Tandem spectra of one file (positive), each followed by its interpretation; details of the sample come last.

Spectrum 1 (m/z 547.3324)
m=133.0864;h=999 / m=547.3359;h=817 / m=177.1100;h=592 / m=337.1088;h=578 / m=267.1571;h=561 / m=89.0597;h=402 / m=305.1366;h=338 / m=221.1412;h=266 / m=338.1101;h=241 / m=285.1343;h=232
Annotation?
Best ion formula, uncertain: C24H51O13+. This ion alone may not settle the call. Much of the strong signal is not assigned to this ion. It comes off at 176 s.

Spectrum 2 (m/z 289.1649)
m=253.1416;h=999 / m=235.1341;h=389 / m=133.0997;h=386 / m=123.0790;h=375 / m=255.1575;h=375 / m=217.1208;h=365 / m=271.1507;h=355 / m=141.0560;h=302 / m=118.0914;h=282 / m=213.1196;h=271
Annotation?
Best ion formula, uncertain: C14H25O6+. A better scan would help confirm this. It comes off at 178 s.

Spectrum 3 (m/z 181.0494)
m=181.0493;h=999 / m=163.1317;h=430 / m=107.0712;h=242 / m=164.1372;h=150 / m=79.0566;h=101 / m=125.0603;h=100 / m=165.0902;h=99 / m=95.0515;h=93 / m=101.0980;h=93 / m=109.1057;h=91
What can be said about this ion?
Best ion formula, uncertain: C9H9O4+. It comes off at 178 s.

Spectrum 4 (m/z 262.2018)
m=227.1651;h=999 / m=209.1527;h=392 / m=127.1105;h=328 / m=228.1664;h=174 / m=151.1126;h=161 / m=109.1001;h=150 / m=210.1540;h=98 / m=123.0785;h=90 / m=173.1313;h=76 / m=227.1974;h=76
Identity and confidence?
Mass differences fit H2O + NH3 to 227.1651. Ion C13H28NO4+, likely [M+NH4]+ of C13H24O4; structure open. A better scan would help confirm this. It comes off at 178 s.

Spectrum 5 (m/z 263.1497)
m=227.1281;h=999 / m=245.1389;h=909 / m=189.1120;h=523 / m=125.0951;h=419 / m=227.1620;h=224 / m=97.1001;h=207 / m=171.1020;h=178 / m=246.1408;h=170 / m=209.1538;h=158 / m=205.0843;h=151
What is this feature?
Mass differences fit H2O to 245.1389, 2 H2O to 227.1281. Best ion formula, uncertain: C12H23O6+. This ion alone may not settle the call. It comes off at 184 s.

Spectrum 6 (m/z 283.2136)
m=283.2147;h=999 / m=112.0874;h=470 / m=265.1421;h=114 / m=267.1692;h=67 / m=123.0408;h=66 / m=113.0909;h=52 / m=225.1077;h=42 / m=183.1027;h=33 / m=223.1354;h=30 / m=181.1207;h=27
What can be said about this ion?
Formula candidates: C14H27N4O2+ 0.29. It comes off at 173 s.

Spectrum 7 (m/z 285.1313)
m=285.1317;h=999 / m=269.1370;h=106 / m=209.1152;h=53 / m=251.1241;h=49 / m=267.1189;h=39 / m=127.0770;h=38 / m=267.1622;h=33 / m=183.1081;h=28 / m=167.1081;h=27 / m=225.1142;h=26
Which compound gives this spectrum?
Assigned ions: 267.1189 C12H20NaO5+, 209.1152 C10H18NaO3+. Best ion formula, uncertain: C12H22NaO6+. It comes off at 182 s.

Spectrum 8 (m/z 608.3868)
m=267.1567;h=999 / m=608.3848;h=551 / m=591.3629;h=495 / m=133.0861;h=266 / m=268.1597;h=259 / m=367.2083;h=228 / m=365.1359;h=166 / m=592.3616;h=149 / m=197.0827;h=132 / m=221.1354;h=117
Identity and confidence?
Not annotated. It comes off at 179 s.

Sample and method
Species: Homo sapiens
Mass spectrometer: maXis
Preparation in this study: Swabs of body sites and surfboard extracted; C18 reversed-phase LC-MS in positive mode on a maXis QTOF.
Material: skin swab: Hand
Method: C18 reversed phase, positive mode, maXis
Data set: Surferbiome Ireland
Accession: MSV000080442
